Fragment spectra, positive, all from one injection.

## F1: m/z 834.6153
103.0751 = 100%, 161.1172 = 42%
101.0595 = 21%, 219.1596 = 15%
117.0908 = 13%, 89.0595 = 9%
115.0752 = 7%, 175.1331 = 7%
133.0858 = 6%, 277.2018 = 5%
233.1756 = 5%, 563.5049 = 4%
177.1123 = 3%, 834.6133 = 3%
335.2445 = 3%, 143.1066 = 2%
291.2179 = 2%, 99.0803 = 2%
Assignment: Best ion formula, uncertain: C41H88NO15+. RT = 9.9 min.
Possible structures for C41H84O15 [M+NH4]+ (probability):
- CCOCC(O)COC(C)COC(C)COC(C)COC(C)COC(C)COC(C)COC(C)COC(C)COC(C)COC(C)COC(C)COC(C)CO 0.11
- CC(O)COC(C)COC(C)COC(C)COC(C)COC(C)COC(C)COC(C)COC(C)COC(C)COC(C)COC(C)COC(C)COCCO (in silico) 0.09
- CC(CO)OCC(C)OCC(C)OCC(C)OCC(C)OCC(C)OCC(C)OCC(C)OCC(C)OCC(C)OCC(C)OCC(C)OCC(C)OCCO (in silico) 0.04
- none of these 0.76
Fragment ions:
- 834.6133 = precursor
- 277.2018 = C14H29O5+
- 233.1756 = C12H25O4+
- 219.1596 = C11H23O4+
- 175.1331 = C9H19O3+
- 161.1172 = C8H17O3+
- 117.0908 = C6H13O2+
- 115.0752 = C6H11O2+
- 103.0751 = C5H11O2+
- 101.0595 = C5H9O2+
- 89.0595 = C4H9O2+

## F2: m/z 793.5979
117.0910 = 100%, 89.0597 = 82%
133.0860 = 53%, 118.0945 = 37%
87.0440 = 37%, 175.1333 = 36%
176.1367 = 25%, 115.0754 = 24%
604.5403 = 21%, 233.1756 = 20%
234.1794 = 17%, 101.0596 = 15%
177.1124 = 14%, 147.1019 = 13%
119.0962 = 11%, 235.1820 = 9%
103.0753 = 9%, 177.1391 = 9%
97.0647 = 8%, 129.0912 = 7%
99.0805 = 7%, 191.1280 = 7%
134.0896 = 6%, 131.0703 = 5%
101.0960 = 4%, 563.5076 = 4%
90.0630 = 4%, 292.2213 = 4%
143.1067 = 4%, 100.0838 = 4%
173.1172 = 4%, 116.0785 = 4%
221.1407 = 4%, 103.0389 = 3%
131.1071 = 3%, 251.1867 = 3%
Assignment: Low-mass fragments fit 147.1019 C7H15O3+, 129.0912 C7H13O2+, 117.0910 C6H13O2+, 115.0754 C6H11O2+, 103.0753 C5H11O2+, 101.0596 C5H9O2+, 99.0805 C6H11O+, 97.0647 C6H9O+, 89.0597 C4H9O2+, 87.0440 C4H7O2+. Commonly read as 89.0597 (polyethylene glycol unit), though other structures fit. No formula scored well. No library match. RT = 9.9 min

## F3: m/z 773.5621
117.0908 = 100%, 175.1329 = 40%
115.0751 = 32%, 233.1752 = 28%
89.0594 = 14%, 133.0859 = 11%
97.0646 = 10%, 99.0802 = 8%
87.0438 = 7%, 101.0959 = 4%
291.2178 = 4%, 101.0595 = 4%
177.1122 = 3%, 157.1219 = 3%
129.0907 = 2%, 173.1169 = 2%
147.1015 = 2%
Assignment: [M+H]+ of C39H80O14; best candidate, uncertain: CC(O)COC(C)COC(C)COC(C)COC(C)COC(C)COC(C)COC(C)COC(C)COC(C)COC(C)COC(C)COC(C)CO. Likely class: Organooxygen compounds. RT = 9.9 min.
Possible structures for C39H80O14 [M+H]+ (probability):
- CC(O)COC(C)COC(C)COC(C)COC(C)COC(C)COC(C)COC(C)COC(C)COC(C)COC(C)COC(C)COC(C)CO 0.63
- none of these 0.37
Fragment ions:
- 233.1752 = C12H25O4+
- 175.1329 = C9H19O3+
- 117.0908 = C6H13O2+
- 115.0751 = C6H11O2+
- 101.0959 = C6H13O+
- 99.0802 = C6H11O+
- 97.0646 = C6H9O+
- 89.0594 = C4H9O2+
- 87.0438 = C4H7O2+

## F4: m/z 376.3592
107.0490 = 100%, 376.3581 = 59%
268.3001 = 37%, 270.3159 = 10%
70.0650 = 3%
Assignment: Ion C25H46NO+, likely [M]+ of C25H46NO; structure open. RT = 9.9 min.
Possible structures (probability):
- CCCCCCCCCCCCCCCC[N+](C)(C)Cc1cccc(O)c1 as [M]+ (in silico) 0.13
- 4-[(octadecylamino)methyl]phenol, CCCCCCCCCCCCCCCCCCNCc1ccc(O)cc1 as [M+H]+ 0.10
- none of these 0.77
Fragment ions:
- 376.3581 = precursor
- 270.3159 = C18H40N+
- 268.3001 = C18H38N+
- 107.0490 = C7H7O+

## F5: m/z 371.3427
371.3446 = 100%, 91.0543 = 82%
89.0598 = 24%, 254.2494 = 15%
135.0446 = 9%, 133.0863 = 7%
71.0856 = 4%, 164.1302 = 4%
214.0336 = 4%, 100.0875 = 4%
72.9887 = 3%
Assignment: Low-mass fragments fit 91.0543 C7H7+, 89.0598 C4H9O2+, 71.0856 C5H11+. Commonly read as 91.0543 (benzyl or tropylium), 89.0598 (polyethylene glycol unit), though other structures fit. Tentative formulas, best first: C25H43N2+ (34% of fragment height). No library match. RT = 9.9 min

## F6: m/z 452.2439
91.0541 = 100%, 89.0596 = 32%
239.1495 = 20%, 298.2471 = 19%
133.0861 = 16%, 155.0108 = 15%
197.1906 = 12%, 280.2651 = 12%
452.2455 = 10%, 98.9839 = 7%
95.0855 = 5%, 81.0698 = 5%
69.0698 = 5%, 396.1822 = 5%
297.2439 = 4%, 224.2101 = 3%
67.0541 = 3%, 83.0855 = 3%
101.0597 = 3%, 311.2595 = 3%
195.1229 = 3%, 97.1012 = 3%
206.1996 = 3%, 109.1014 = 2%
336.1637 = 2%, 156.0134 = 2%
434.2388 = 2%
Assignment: Low-mass fragments fit 95.0855 C7H11+, 91.0541 C7H7+, 89.0596 C4H9O2+. Commonly read as 91.0541 (benzyl or tropylium), 89.0596 (polyethylene glycol unit), though other structures fit. No formula scored well. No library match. RT = 9.9 min

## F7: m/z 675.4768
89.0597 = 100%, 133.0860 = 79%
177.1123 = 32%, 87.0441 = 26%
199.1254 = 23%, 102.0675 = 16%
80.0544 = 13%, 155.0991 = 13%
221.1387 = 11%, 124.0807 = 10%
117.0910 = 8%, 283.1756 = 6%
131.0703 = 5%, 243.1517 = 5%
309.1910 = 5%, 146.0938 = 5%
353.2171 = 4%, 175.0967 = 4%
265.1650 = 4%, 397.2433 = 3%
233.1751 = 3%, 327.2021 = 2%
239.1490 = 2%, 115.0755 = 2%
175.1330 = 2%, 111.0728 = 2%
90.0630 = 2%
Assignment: Low-mass fragments fit 131.0703 C6H11O3+, 117.0910 C6H13O2+, 89.0597 C4H9O2+, 87.0441 C4H7O2+. Commonly read as 89.0597 (polyethylene glycol unit), though other structures fit. No formula scored well. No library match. RT = 10.0 min

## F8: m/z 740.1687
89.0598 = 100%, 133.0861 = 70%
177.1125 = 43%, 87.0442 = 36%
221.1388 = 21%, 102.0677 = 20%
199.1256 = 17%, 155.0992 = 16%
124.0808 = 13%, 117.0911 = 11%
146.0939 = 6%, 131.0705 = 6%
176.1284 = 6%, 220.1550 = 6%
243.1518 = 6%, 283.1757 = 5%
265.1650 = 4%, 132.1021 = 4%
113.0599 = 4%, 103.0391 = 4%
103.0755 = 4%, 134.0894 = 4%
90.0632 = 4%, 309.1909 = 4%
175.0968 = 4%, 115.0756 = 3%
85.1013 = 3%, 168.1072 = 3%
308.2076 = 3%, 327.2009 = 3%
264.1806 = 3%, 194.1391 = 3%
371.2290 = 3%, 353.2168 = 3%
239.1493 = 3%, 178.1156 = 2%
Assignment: Low-mass fragments fit 131.0705 C6H11O3+, 117.0911 C6H13O2+, 89.0598 C4H9O2+, 87.0442 C4H7O2+. Commonly read as 89.0598 (polyethylene glycol unit), though other structures fit. No formula scored well. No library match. RT = 10.0 min

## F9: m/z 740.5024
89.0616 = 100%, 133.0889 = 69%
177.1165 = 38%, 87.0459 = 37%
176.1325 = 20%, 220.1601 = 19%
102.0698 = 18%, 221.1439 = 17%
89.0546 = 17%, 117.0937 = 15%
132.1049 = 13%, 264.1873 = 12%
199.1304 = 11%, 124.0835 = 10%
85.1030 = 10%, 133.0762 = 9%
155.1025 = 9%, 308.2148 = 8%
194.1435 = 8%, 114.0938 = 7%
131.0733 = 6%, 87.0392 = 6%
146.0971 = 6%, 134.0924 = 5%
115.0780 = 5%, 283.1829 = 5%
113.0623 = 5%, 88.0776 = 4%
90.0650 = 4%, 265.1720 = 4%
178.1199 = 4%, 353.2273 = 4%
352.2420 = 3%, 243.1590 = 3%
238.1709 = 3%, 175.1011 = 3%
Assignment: Low-mass fragments fit 146.0971 C10H12N+. No formula scored well. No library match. RT = 10.0 min

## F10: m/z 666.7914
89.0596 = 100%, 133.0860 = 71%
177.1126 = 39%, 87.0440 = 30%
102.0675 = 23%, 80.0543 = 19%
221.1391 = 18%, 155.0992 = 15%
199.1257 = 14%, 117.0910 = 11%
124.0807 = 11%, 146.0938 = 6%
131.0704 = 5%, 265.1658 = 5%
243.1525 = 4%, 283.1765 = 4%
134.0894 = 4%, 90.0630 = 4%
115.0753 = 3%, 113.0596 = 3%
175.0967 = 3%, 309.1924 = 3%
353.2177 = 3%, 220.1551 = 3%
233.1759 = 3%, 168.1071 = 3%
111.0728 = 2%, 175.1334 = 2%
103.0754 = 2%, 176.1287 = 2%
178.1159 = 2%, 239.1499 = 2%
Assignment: Low-mass fragments fit 131.0704 C6H11O3+, 117.0910 C6H13O2+, 89.0596 C4H9O2+, 87.0440 C4H7O2+. Commonly read as 89.0596 (polyethylene glycol unit), though other structures fit. No formula scored well. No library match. RT = 10.0 min

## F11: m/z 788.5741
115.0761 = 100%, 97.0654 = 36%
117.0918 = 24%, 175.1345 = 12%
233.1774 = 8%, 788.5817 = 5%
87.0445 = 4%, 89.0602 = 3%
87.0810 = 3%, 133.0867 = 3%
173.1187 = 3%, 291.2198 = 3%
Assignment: Best ion formula, uncertain: C39H82NO14+. RT = 10.0 min.
Possible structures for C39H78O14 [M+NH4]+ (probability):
- CC(O)COC(C)COC(C)COC(C)COC(C)COC(C)COC(C)COC(C)COC(C)COC(C)COC(C)COC(C)COCC1CO1 (in silico) 0.16
- none of these 0.84
Fragment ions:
- 788.5817 = precursor
- 117.0918 = C6H13O2+
- 115.0761 = C6H11O2+
- 97.0654 = C6H9O+

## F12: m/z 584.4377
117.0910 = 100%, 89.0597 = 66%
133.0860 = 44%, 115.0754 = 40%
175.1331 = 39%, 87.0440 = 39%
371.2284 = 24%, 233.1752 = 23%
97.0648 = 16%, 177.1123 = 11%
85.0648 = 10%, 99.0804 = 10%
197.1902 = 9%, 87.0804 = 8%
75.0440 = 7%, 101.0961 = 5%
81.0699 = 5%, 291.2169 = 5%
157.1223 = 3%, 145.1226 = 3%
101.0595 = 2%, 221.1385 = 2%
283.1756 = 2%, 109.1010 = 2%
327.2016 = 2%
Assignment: Ion C29H62NO10+, likely [M+NH4]+ of C29H58O10; structure open. RT = 10.0 min.
Fragment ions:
- 371.2284 = C16H35O9+
- 291.2169 = C15H31O5+
- 233.1752 = C12H25O4+
- 197.1902 = C13H25O+
- 177.1123 = C8H17O4+
- 175.1331 = C9H19O3+
- 117.0910 = C6H13O2+
- 115.0754 = C6H11O2+
- 101.0961 = C6H13O+
- 99.0804 = C6H11O+
- 97.0648 = C6H9O+
- 89.0597 = C4H9O2+
- 87.0804 = C5H11O+
- 87.0440 = C4H7O2+
- 85.0648 = C5H9O+
- 81.0699 = C6H9+
- 75.0440 = C3H7O2+

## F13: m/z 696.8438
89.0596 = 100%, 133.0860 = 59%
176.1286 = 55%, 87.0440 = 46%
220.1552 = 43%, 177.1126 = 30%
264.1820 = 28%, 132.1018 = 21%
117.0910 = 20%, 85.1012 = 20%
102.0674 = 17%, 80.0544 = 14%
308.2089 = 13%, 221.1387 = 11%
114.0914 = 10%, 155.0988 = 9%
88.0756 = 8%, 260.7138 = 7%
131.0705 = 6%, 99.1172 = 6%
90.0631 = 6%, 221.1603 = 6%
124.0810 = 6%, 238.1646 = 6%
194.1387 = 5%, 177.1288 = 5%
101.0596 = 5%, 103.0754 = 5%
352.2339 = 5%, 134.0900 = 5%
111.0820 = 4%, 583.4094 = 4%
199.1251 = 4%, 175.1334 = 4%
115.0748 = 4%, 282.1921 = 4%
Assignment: Low-mass fragments fit 132.1018 C6H14NO2+, 131.0705 C6H11O3+, 117.0910 C6H13O2+, 114.0914 C6H12NO+, 101.0596 C5H9O2+, 99.1172 C7H15+, 89.0596 C4H9O2+, 88.0756 C4H10NO+, 87.0440 C4H7O2+, 85.1012 C6H13+. Commonly read as 89.0596 (polyethylene glycol unit), though other structures fit. No formula scored well. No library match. RT = 10.0 min

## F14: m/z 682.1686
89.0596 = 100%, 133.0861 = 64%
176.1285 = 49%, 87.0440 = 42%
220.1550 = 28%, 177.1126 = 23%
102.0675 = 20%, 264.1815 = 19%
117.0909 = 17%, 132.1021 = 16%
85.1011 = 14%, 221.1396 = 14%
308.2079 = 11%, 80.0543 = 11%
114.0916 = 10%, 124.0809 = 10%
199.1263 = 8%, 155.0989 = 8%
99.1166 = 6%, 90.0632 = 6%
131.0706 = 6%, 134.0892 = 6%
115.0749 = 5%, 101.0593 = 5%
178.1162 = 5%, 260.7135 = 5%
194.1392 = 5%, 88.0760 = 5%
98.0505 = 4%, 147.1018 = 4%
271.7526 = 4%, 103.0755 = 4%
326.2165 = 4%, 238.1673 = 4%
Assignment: Low-mass fragments fit 132.1021 C6H14NO2+, 131.0706 C6H11O3+, 117.0909 C6H13O2+, 114.0916 C6H12NO+, 99.1166 C7H15+, 89.0596 C4H9O2+, 87.0440 C4H7O2+, 85.1011 C6H13+. Commonly read as 89.0596 (polyethylene glycol unit), though other structures fit. No formula scored well. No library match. RT = 10.0 min

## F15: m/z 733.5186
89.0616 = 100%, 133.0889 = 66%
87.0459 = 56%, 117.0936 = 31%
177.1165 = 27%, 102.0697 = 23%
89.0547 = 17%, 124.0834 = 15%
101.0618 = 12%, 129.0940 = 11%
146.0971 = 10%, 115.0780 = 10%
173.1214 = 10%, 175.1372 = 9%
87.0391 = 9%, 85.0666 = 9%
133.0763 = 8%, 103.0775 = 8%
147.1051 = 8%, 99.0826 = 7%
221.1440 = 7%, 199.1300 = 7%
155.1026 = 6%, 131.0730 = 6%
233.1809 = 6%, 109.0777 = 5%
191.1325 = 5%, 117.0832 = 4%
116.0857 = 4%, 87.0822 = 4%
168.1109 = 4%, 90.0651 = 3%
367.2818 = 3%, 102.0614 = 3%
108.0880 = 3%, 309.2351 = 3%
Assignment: Low-mass fragments fit 146.0971 C10H12N+. No formula scored well. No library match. RT = 10.0 min

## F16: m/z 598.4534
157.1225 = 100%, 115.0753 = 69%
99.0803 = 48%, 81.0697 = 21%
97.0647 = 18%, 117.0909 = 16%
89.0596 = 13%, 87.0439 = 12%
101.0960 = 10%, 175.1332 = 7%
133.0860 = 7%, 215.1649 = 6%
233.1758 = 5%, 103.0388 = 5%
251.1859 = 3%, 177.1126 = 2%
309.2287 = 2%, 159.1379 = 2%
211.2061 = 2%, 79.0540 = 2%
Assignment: Ion C30H64NO10+, likely [M+NH4]+ of C30H60O10; structure open. Likely class: Organooxygen compounds. RT = 10.0 min.
Possible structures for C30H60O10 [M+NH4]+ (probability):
- C=CCOCC(C)OCC(C)OCC(C)OCC(C)OCC(C)OCC(C)OCC(C)OCC(C)OCC(C)O (in silico) 0.16
- C=CCOC(C)COC(C)COC(C)COC(C)COC(C)COC(C)COC(C)COC(C)COC(C)CO (in silico) 0.04
- 1,5,9,13,17,21,25,29,33,37-decaoxacyclotetracontane, C1COCCCOCCCOCCCOCCCOCCCOCCCOCCCOCCCOCCCOC1 0.03
- none of these 0.77
Fragment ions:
- 233.1758 = C12H25O4+
- 215.1649 = C12H23O3+
- 175.1332 = C9H19O3+
- 157.1225 = C9H17O2+
- 117.0909 = C6H13O2+
- 115.0753 = C6H11O2+
- 103.0388 = C4H7O3+
- 101.0960 = C6H13O+
- 99.0803 = C6H11O+
- 97.0647 = C6H9O+
- 89.0596 = C4H9O2+
- 87.0439 = C4H7O2+
- 81.0697 = C6H9+

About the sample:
Species: Escherichia coli
Instrument: Orbitrap ID-X
Method: Orbitrap ID-X LC-MS/MS
Medium: M20
Extract: XAD resin
Project: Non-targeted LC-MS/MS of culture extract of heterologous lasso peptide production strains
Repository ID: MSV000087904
